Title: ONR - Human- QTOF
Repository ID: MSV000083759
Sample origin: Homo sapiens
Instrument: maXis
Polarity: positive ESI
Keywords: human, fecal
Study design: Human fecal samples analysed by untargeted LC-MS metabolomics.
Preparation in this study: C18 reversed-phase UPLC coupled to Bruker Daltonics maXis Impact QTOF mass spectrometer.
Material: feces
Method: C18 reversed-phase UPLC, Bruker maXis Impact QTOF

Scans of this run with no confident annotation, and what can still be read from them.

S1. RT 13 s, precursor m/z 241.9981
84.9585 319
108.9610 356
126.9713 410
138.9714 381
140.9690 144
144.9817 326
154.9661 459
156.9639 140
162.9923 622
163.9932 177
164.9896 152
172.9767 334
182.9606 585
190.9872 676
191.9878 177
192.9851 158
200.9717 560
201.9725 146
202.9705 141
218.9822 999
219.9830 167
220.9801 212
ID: Likely inorganic or metal-containing ion. Estimated probability 0.80.

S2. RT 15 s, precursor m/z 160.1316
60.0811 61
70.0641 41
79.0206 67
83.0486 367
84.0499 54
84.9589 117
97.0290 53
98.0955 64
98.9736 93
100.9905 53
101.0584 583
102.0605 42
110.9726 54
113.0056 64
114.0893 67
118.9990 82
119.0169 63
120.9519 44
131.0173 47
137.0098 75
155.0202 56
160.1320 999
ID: Losses from the precursor: C2H6O to 114.0893, C3H9N to 101.0584. Fragments with one fitting formula: 98.0955 C6H12N+, 70.0641 C4H8N+, 60.0811 C3H10N+. Formula: undetermined. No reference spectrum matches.

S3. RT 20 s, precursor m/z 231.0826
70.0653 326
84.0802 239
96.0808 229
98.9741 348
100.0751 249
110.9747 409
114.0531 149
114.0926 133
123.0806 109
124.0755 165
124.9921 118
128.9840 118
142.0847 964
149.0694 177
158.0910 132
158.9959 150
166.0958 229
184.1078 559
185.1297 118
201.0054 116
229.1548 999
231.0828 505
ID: Fragments with one fitting formula: 114.0531 C5H8NO2+. Formula: undetermined. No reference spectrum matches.

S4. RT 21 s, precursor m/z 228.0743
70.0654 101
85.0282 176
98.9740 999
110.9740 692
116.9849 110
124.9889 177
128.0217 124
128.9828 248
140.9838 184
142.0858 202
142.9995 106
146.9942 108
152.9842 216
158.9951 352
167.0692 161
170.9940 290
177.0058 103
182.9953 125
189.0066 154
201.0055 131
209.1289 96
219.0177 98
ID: Probably not a sample metabolite as such: calcium adduct ion, CaC5H18NO6+. Estimated probability 0.59.

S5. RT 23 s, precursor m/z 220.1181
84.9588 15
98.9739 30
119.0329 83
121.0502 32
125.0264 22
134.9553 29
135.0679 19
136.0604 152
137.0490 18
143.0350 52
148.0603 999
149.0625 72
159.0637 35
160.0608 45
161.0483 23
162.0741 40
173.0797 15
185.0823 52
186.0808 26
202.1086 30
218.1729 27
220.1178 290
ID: Likely Zeatin, CC(=CCNc1nc[nH]c2ncnc1-2)CO (C10H13N5O, [M+H]+). Class: Imidazopyrimidines. This scan alone may not settle the call. Estimated probability 0.84.
Peak formulas, by exact mass: 220.1178 precursor; 160.0608 C7H6N5+ (C3H8O lost); 148.0603 C6H6N5+ from *CNc1nc[nH]c2ncnc1-2; 136.0604 C5H6N5+ protonated adenine
Structure candidates for C10H13N5O [M+H]+, most likely first: Zeatin, CC(=CCNc1nc[nH]c2ncnc1-2)CO, p=84%; something else, p=16%

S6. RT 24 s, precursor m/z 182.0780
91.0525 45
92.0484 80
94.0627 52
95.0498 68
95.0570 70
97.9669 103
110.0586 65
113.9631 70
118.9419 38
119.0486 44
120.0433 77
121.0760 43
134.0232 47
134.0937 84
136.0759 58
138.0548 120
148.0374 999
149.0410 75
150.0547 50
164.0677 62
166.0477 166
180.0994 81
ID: Ion formula probably C7H13NNaO3+. This spectrum alone may not be enough to confirm it.

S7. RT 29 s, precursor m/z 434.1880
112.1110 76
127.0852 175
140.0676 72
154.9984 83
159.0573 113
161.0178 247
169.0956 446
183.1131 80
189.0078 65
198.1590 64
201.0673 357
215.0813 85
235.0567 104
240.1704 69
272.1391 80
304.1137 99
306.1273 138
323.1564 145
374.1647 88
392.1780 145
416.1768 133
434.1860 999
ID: Ion formula probably C17H32N5O4S2+. Estimated probability 0.53.
Peak formulas, by exact mass: 434.1860 precursor; 416.1768 C17H30N5O3S2+ (H2O lost); 374.1647 C15H28N5O2S2+ (C2H4O2 lost); 306.1273 C12H24N3O2S2+; 272.1391 C12H22N3O2S+; 215.0813 C7H13N5OS+•; 198.1590 C10H20N3O+; 169.0956 C8H13N2O2+; 161.0178 C5H9N2S2+; 159.0573 C6H11N2OS+; 140.0676 C5H8N4O+•; 127.0852 C6H11N2O+; 112.1110 C7H14N+

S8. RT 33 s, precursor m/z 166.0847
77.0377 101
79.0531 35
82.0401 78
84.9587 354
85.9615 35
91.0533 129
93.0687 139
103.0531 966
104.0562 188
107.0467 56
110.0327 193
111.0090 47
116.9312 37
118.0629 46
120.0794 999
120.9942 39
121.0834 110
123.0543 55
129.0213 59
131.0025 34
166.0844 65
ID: Likely Phenylalanine, NC(Cc1ccccc1)C(=O)O (C9H11NO2, [M+H]+). Estimated probability 0.83.
Peak formulas, by exact mass: 166.0844 precursor; 120.0794 C8H10N+ phenylalanine immonium; 118.0629 C8H8N+ (CH4O2 lost); 103.0531 C8H7+ (CH5NO2 lost); 93.0687 C7H9+ from *Cc1ccccc1; 91.0533 C7H7+ benzyl/tropylium; 77.0377 C6H5+ phenyl
Structure candidates for C9H11NO2 [M+H]+, most likely first: Phenylalanine, NC(Cc1ccccc1)C(=O)O, p=83%; something else, p=17%

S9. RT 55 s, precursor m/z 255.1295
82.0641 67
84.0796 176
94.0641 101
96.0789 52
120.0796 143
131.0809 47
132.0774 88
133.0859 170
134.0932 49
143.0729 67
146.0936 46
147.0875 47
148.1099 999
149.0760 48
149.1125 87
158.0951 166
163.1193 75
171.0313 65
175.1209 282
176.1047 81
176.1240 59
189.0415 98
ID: Fragments with one fitting formula: 84.0796 C5H10N+, 82.0641 C5H8N+. Often a marker: 84.0796 (lysine or pipecolate immonium); isomers are possible. Formula: undetermined. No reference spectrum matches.

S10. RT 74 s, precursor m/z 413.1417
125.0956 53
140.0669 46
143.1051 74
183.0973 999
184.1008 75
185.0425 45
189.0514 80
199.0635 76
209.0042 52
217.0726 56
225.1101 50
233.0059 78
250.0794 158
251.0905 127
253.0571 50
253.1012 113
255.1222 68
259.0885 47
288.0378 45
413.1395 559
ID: [M+Na]+ of C17H26O10; a weak lead is COc1cc(CC(O)CO)cc(OC)c1OC1OC(CO)C(O)C(O)C1O or something close to it. This scan alone may not settle the call. Estimated probability 0.52.
Peak formulas, by exact mass: 413.1395 precursor; 253.1012 C11H18NaO5+; 251.0905 C13H15O5+; 250.0794 C11H15NaO5+•; 225.1101 C12H17O4+; 209.0042 C7H6NaO6+; 189.0514 C9H10NaO3+; 185.0425 C8H9O5+; 183.0973 C8H16NaO3+; 143.1051 C8H15O2+; 125.0956 C8H13O+
Structure candidates for C17H26O10 [M+Na]+, most likely first: COc1cc(CC(O)CO)cc(OC)c1OC1OC(CO)C(O)C(O)C1O, p=52%; something else, p=48%

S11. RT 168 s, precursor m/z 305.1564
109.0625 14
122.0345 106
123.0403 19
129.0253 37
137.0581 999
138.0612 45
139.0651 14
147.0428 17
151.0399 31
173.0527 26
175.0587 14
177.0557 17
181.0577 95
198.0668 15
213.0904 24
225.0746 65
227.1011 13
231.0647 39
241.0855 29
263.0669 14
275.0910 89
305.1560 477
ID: Likely Hexaethylene glycol, OCCOCCOCCOCCOCCOCCO (C12H26O7, [M+Na]+). Class: Organooxygen compounds. Another ion of the same compound would help confirm this. Estimated probability 0.80.
Peak formulas, by exact mass: 305.1560 precursor; 137.0581 C8H9O2+; 122.0345 C7H6O2+•

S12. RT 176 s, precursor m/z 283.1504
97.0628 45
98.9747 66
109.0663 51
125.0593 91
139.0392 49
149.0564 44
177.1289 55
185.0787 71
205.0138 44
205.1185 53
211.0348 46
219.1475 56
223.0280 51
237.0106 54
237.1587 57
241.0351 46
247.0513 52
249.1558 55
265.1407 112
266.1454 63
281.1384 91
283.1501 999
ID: Ion formula probably C13H24NaO5+. This scan alone may not settle the call.

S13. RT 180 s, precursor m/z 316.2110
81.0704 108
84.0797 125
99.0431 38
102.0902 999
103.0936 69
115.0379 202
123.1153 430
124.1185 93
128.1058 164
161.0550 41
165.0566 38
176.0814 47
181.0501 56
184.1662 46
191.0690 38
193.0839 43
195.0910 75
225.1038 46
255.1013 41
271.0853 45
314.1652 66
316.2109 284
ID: Ion formula probably C16H30NO5+. Estimated probability 0.65.
Peak formulas, by exact mass: 316.2109 precursor; 128.1058 C7H14NO+; 123.1153 C9H15+; 115.0379 C5H7O3+; 102.0902 C5H12NO+; 84.0797 C5H10N+
Structure candidates for C16H29NO5 [M+H]+, most likely first: COC(=O)CCC(=O)OCCN1C(C)(C)CC(O)CC1(C)C, p=39%; something else, p=61%

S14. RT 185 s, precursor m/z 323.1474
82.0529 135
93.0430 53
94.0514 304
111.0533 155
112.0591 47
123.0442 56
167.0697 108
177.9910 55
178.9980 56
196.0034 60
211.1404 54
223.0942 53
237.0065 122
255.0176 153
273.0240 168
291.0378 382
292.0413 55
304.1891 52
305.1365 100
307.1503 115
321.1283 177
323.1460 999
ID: Fragments with one fitting formula: 93.0430 C5H5N2+. Formula: undetermined. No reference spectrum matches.

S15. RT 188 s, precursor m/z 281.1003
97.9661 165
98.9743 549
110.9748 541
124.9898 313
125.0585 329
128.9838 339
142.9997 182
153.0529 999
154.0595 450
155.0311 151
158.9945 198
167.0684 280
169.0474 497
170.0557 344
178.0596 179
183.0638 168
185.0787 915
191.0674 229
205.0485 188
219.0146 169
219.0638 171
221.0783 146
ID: C14H17O6+; most likely C14H16O6 as [M+H]+. No structure assigned. Estimated probability 0.89.
Peak formulas, by exact mass: 221.0783 C12H13O4+ (C2H4O2 lost); 219.0638 C12H11O4+ (C2H6O2 lost); 205.0485 C11H9O4+ (C3H8O2 lost); 191.0674 C11H11O3+ (C3H6O3 lost); 185.0787 C9H13O4+ (C5H4O2 lost); 183.0638 C9H11O4+ (C5H6O2 lost); 178.0596 C10H10O3+•; 170.0557 C8H10O4+•; 169.0474 C8H9O4+; 167.0684 C9H11O3+; 153.0529 C8H9O3+; 125.0585 C7H9O2+
Structure candidates for C14H16O6 [M+H]+, most likely first: COc1cc(OC2C=C(C)C(=O)O2)cc(OC)c1OC (in silico), p=10%; something else, p=90%
